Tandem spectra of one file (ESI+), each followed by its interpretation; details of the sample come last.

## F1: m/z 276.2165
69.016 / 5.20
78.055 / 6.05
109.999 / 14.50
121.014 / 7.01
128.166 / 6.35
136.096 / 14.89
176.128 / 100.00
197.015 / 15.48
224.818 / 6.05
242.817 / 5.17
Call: Best ion formula, uncertain: C14H30NO4+. Retention time: 7.6 min.
Ranked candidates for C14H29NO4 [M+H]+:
- CC1(C)CC(O)CC(C)(C)N1CC(O)COCCO (in silico), p=0.14
- not listed, p=0.86

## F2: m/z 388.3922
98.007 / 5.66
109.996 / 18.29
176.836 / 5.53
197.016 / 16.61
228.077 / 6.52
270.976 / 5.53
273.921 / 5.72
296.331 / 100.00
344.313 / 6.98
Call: [M]+ of C27H50N; a weak lead is N-Benzyldimethylstearyl ammonium, CCCCCCCCCCCCCCCCCC[N+](C)(C)Cc1ccccc1 or something close to it. Likely class: Benzene and substituted derivatives. Retention time: 4.7 min.
Ranked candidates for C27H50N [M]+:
- N-Benzyldimethylstearyl ammonium, CCCCCCCCCCCCCCCCCC[N+](C)(C)Cc1ccccc1, p=0.66
- not listed, p=0.34

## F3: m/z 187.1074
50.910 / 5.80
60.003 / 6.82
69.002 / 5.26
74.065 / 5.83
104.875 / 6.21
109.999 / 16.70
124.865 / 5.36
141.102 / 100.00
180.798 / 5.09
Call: C8H15N2O3+; most likely C8H14N2O3 as [M+H]+. No structure assigned. A better scan would help confirm this. Retention time: 7.4 min.

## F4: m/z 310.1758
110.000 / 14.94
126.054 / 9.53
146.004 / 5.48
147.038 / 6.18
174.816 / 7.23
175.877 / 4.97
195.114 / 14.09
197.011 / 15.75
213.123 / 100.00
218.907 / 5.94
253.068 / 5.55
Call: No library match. Tentative formulas, best first: C13H29NO5P+ 0.19. Retention time: 9.3 min.

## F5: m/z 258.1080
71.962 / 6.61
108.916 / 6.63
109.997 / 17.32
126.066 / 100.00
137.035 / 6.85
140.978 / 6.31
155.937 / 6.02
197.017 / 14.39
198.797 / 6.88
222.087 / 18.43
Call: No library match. Tentative formulas, best first: C10H16N3O5+ 0.38. Neutral losses: 2 H2O to 222.087, C5H8O4 to 126.066. Retention time: 6.0 min.

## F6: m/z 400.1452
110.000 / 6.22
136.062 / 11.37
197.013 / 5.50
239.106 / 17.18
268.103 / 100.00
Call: Best ion formula, uncertain: C15H22N5O8+. Retention time: 8.6 min.
Ranked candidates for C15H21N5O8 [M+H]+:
- OCC1OC(Nc2ncnc3c2ncn3C2OC(CO)C(O)C2O)C(O)C1O, p=0.19
- Nc1ncnc2c1ncn2C1OC(COC2OC(CO)C(O)C2O)C(O)C1O, p=0.11
- N=c1c2ncn(C3OC(CO)C(O)C3O)c2ncn1C1OC(CO)C(O)C1O, p=0.06
- Nc1ncnc2c1ncn2C1OC(COC2OCC(O)C(O)C2O)C(O)C1O, p=0.05
- not listed, p=0.59

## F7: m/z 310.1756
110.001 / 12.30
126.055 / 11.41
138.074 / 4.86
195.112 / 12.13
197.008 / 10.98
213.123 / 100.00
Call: [M+H]+ of C15H23N3O4; a weak lead is Pro-Pro-Pro, O=C(O)C1CCCN1C(=O)C1CCCN1C(=O)C1CCCN1 or something close to it. Retention time: 9.6 min.
Ranked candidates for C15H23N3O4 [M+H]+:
- Pro-Pro-Pro, O=C(O)C1CCCN1C(=O)C1CCCN1C(=O)C1CCCN1, p=0.63
- not listed, p=0.37

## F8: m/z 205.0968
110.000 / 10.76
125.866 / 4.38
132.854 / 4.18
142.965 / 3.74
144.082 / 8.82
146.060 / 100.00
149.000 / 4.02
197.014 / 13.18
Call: C11H13N2O2+; most likely C11H12N2O2 as [M+H]+. No structure assigned. Retention time: 9.0 min.

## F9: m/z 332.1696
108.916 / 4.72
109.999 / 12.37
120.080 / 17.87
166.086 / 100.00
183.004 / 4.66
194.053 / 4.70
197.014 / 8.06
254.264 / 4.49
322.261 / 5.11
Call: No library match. Tentative formulas, best first: C15H26NO7+ 0.37. Low-mass fragments fit 120.080 C8H10N+. Possible markers: 120.080 (phenylalanine immonium). Retention time: 7.7 min.

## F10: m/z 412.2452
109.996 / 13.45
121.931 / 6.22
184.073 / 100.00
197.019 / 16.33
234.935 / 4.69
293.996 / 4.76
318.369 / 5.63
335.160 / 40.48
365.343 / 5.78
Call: A weak lead: LPC 10:0, C18H38NO7P, [M+H]+. A better scan would help confirm this. Retention time: 4.8 min.

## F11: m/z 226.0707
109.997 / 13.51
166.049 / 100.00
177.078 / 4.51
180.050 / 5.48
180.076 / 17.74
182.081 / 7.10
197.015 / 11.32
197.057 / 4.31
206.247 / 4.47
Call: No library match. Tentative formulas, best first: C10H12NO5+ 0.64. Top candidate: [M+H]+ of C10H11NO5. Neutral losses: C2H4O2 to 166.049. Retention time: 5.4 min.

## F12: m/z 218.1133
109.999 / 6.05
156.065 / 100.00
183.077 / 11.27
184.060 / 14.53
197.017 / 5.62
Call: C8H16N3O4+; most likely C8H15N3O4 as [M+H]+. No structure assigned. This spectrum alone may not be enough to confirm it. Retention time: 8.3 min.

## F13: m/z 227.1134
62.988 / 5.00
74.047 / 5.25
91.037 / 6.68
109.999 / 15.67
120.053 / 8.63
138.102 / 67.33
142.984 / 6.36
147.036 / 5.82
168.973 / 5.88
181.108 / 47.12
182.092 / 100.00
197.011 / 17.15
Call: Assigned ions: 182.092 C8H12N3O2+, 138.102 C7H12N3+. C9H15N4O3+; most likely C9H14N4O3 as [M+H]+. No structure assigned. Retention time: 7.8 min.

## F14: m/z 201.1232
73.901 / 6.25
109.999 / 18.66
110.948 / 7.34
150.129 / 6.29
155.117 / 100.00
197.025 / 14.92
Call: Best ion formula, uncertain: C9H17N2O3+. Retention time: 7.1 min.

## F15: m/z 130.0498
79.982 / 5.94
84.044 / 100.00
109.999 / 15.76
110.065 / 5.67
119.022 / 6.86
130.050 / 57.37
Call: C5H8NO3+; most likely C5H7NO3 as [M+H]+. No structure assigned. Retention time: 8.5 min.
Ranked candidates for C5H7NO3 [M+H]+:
- Pyroglutamic acid, O=C1CCC(C(=O)O)N1, p=0.15
- not listed, p=0.85

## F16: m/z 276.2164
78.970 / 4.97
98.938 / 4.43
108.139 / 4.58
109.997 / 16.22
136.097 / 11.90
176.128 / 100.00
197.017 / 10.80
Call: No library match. Tentative formulas, best first: C14H30NO4+ 0.50. Assuming C14H30NO4+: assigned ions: 176.128 C8H18NO3+, 136.097 C5H14NO3+. Retention time: 6.5 min.

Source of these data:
Organism or sample type: Schizosaccharomyces pombe
MS platform: LTQ Orbitrap Classic (Thermo Scientific)
Material: cell extract
Title: MetaboLights MTBLS316 - GNPS Specific biomarkers for stochastic division patterns and starvation-induced quiescence under limited glucose levels in fission yeast
Accession: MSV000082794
